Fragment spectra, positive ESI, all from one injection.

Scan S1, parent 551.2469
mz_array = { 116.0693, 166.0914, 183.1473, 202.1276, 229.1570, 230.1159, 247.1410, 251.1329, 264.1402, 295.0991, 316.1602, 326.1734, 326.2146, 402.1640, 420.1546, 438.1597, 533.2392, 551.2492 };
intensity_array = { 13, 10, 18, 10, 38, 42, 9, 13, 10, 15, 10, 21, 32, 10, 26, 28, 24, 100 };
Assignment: Mass differences fit H2O to 533.2392. Small ions: 116.0693 C5H10NO2+. It comes off at 3.9 min.

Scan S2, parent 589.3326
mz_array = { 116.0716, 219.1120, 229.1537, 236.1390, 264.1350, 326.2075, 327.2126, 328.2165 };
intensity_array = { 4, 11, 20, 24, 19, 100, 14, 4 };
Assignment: Likely formula C29H44N6O7 ([M+H]+, ion C29H45N6O7+). Confidence 0.85. It comes off at 3.9 min.

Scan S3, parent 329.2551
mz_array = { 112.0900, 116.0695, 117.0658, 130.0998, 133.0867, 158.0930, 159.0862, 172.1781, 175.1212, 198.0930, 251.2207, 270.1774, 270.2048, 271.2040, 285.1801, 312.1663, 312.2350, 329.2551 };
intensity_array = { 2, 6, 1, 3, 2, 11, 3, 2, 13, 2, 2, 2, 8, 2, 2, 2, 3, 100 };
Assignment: Likely formula C16H32N4O3 ([M+H]+, ion C16H33N4O3+). Likely class: Carboxylic acids and derivatives. Confidence 0.75. It comes off at 3.9 min.
Ranked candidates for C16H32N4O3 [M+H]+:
  C10:0 N-Acyl Arginine, CCCCCCCCCC(=O)NC(CCCNC(=N)N)C(=O)O (in silico) 11%
  not listed 89%

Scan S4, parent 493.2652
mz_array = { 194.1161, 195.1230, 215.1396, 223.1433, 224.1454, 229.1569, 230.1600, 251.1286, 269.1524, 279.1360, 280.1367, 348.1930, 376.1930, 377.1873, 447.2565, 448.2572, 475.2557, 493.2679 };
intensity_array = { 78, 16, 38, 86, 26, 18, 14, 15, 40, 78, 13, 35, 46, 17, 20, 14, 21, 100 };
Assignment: Likely formula C24H36N4O7 ([M+H]+, ion C24H37N4O7+). Confidence 0.83. It comes off at 4.0 min.

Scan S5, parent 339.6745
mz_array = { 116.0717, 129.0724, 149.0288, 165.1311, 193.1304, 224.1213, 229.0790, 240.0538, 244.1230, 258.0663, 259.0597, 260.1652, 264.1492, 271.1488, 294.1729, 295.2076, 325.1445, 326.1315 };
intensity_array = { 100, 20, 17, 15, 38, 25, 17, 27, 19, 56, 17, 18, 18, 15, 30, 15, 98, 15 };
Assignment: Small ions: 116.0717 C5H10NO2+. It comes off at 4.0 min.

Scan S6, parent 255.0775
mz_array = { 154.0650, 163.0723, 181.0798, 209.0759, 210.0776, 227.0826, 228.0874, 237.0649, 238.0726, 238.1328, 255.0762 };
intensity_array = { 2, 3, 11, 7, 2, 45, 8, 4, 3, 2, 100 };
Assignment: Likely formula C14H10N2O3 ([M+H]+, ion C14H11N2O3+). This scan alone may not settle the call. Confidence 0.93. It comes off at 4.1 min.
Ranked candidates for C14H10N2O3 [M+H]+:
  9H-Pyrido(3,4-b)indole-3-carboxylic acid, 1-acetyl-, CC(=O)c1nc(C(=O)O)cc2c1[nH]c1ccccc12 13%
  O=C(O)c1cc2c([nH]c3ccccc32)c(C=CO)n1 (in silico) 4%
  5-methyl-4-oxo-1H-1,10-phenanthroline-2-carboxylic acid, Cc1cc2cccnc2c2[nH]c(C(=O)O)cc(=O)c12 3%
  not listed 80%

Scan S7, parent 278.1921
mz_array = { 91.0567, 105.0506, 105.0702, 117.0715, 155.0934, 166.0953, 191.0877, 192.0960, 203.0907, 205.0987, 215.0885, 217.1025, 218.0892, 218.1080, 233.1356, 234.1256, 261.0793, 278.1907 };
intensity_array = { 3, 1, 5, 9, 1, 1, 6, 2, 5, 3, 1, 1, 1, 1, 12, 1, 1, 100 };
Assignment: Composition C20H24N+; not identified further. This scan alone may not settle the call. It comes off at 4.1 min.

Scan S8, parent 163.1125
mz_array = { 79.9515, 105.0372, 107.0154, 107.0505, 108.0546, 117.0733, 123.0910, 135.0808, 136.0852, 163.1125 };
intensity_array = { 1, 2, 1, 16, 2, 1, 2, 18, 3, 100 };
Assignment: Likely formula C11H14O ([M+H]+, ion C11H15O+). This scan alone may not settle the call. Confidence 0.78. It comes off at 4.1 min.

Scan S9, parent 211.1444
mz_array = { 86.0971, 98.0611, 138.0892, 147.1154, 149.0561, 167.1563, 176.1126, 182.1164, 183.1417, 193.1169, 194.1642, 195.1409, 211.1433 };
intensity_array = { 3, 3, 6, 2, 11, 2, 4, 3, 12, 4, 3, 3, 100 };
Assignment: Best ion formula, uncertain: C11H19N2O2+. This scan alone may not settle the call. It comes off at 4.2 min.

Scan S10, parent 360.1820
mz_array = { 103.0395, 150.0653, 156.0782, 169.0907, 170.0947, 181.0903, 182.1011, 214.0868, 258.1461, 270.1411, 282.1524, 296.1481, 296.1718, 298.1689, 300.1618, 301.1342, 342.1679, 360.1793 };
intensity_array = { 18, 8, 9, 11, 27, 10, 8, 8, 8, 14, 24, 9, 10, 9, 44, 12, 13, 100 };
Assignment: Best ion formula, uncertain: C20H26NO5+. This scan alone may not settle the call. Confidence 0.74. It comes off at 4.2 min.

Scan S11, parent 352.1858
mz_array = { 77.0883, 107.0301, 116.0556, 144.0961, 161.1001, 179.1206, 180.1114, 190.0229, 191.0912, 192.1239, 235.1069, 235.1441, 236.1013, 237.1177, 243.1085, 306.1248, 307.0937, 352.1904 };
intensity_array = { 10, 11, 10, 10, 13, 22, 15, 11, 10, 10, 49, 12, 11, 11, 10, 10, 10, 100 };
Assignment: Composition C20H27NNaO3+; not identified further. This ion alone may not settle the call. It comes off at 4.2 min.

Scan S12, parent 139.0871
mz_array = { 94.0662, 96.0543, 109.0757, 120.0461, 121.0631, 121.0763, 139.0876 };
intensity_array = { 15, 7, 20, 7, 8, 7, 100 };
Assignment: Likely formula C7H10N2O ([M+H]+, ion C7H11N2O+). This scan alone may not settle the call. Confidence 0.85. It comes off at 4.2 min.
Ranked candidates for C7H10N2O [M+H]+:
  (5-ethenyl-1-methylimidazol-2-yl)methanol, C=Cc1cnc(CO)n1C 9%
  (3,5-dimethylpyridazin-4-yl)methanol, Cc1cnnc(C)c1CO 6%
  (4-amino-5-methyl-3-pyridinyl)methanol, Cc1cncc(CO)c1N 4%
  not listed 81%

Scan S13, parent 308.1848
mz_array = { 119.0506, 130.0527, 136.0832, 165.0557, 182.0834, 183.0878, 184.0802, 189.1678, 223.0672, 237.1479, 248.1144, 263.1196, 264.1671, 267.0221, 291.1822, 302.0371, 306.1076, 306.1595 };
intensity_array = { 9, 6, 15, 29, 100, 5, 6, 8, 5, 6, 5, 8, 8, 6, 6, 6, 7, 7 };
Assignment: Best ion formula, uncertain: C17H26NO4+. Much of the strong signal is not assigned to this ion. It comes off at 4.3 min.

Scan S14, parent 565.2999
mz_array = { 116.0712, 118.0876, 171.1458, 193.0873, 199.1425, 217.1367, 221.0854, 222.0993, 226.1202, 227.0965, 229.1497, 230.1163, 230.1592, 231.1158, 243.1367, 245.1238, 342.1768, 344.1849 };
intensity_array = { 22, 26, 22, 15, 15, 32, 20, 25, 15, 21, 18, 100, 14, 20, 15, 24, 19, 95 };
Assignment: Small ions: 118.0876 C5H12NO2+, 116.0712 C5H10NO2+. It comes off at 4.3 min.

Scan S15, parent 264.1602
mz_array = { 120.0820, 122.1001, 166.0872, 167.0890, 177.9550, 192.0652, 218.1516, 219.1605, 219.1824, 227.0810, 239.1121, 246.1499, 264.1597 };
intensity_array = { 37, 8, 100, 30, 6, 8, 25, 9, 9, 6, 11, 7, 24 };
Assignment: [M+H]+ of C15H21NO3; best candidate, uncertain: Phe-C6:0, CCCCCC(=O)NC(Cc1ccccc1)C(=O)O. Likely class: Carboxylic acids and derivatives. Confidence 0.62. It comes off at 4.3 min.
Ranked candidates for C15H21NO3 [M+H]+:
  Phe-C6:0, CCCCCC(=O)NC(Cc1ccccc1)C(=O)O 62%
  2-(4-methylpentanoylamino)-3-phenylpropanoic acid, CC(C)CCC(=O)NC(Cc1ccccc1)C(=O)O 7%
  not listed 31%

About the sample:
Species: Staphylococcus hominis
Acquired on: maXis
Sample metadata: material: bacterial culture supernatant extract; extract: methanol; setting: healthy human skin isolate; medium: Tryptic Soy Broth
Data set: Staphylococcus healthy skin isolates
Accession: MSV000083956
